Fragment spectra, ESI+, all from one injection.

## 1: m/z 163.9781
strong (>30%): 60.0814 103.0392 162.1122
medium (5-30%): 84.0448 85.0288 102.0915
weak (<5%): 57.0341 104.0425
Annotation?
Unknown. RT = 0.3 min

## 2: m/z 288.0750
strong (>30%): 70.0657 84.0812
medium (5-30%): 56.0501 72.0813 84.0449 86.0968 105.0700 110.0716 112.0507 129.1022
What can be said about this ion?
Low-mass fragments fit 112.0507 C4H6N3O+, 105.0700 C8H9+, 86.0968 C5H12N+, 84.0812 C5H10N+, 84.0449 C4H6NO+, 72.0813 C4H10N+, 70.0657 C4H8N+, 56.0501 C3H6N+. Formula candidates: C11H15ClN3O4+ (score 0.25, explains 97%). RT = 0.7 min

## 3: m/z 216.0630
strong (>30%): 70.0657 [C4H8N+] 72.0814 [C4H10N+] 84.0448 [C4H6NO+] 84.0812 [C5H10N+] 85.0289 [C4H5O2+] 86.0969 [C5H12N+] 95.0859 129.1021
medium (5-30%): 56.9654 91.0545
Which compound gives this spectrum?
[M+H]+ of C5H14NO6P; best candidate, uncertain: glycerol-3-phosphoethanolamine, NCCOP(=O)(O)OCC(O)CO. The call may need more than this one scan. RT = 1.0 min.
Chance of each structure for C5H14NO6P [M+H]+: glycerol-3-phosphoethanolamine, NCCOP(=O)(O)OCC(O)CO 59%; something else 41%

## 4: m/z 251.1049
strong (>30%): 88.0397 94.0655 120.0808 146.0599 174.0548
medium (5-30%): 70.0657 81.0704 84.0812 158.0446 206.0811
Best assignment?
Low-mass fragments fit 120.0808 C8H10N+, 94.0655 C6H8N+, 88.0397 C3H6NO2+, 84.0812 C5H10N+, 81.0704 C6H9+, 70.0657 C4H8N+. RT = 2.3 min

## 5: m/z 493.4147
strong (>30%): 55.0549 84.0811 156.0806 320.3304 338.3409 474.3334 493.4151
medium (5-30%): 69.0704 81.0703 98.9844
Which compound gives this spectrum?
Low-mass fragments fit 156.0806 C11H10N+, 84.0811 C5H10N+, 81.0703 C6H9+, 69.0704 C5H9+, 55.0549 C4H7+. RT = 3.1 min

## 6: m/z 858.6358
strong (>30%): 86.0968 [C5H12N+] 184.0731 [C5H15NO4P+]
medium (5-30%): 67.0548 [C5H7+] 81.0703 [C6H9+] 91.0546 [C7H7+] 95.0857 [C7H11+] 124.9998 [C2H6O4P+] 146.9816 207.9977 385.2733
Which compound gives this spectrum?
C51H89NO7P+; most likely C51H88NO7P as [M+H]+. No structure assigned. RT = 5.2 min

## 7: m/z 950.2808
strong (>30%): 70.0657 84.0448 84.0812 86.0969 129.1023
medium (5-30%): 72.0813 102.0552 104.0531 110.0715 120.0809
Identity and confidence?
Low-mass fragments fit 120.0809 C8H10N+, 102.0552 C4H8NO2+, 86.0969 C5H12N+, 84.0812 C5H10N+, 84.0448 C4H6NO+, 72.0813 C4H10N+, 70.0657 C4H8N+. RT = 6.1 min

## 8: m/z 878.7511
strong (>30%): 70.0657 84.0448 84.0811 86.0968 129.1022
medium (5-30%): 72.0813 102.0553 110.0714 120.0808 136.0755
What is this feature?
Low-mass fragments fit 120.0808 C8H10N+, 110.0714 C5H8N3+, 102.0553 C4H8NO2+, 86.0968 C5H12N+, 84.0811 C5H10N+, 84.0448 C4H6NO+, 72.0813 C4H10N+, 70.0657 C4H8N+. RT = 6.2 min

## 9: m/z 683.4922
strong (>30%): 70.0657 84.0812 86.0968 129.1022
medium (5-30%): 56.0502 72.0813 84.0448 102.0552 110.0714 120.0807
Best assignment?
Low-mass fragments fit 120.0807 C8H10N+, 110.0714 C5H8N3+, 102.0552 C4H8NO2+, 86.0968 C5H12N+, 84.0812 C5H10N+, 84.0448 C4H6NO+, 72.0813 C4H10N+, 70.0657 C4H8N+, 56.0502 C3H6N+. RT = 6.2 min

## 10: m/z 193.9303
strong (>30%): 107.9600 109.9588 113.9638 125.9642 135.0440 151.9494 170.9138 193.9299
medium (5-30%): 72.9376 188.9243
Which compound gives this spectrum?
Reads as inorganic or metal-containing ion. RT = 6.5 min

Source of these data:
Source: Mus musculus
MS platform: Q Exactive Plus
Study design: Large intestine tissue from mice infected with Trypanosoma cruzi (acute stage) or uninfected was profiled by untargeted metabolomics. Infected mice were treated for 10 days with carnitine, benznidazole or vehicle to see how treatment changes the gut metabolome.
Sample: time: 10 days of treatment; intestine segment position: B; health: acute Chagas disease (T. cruzi infected); treatment: carnitine; material: large intestine tissue
Title: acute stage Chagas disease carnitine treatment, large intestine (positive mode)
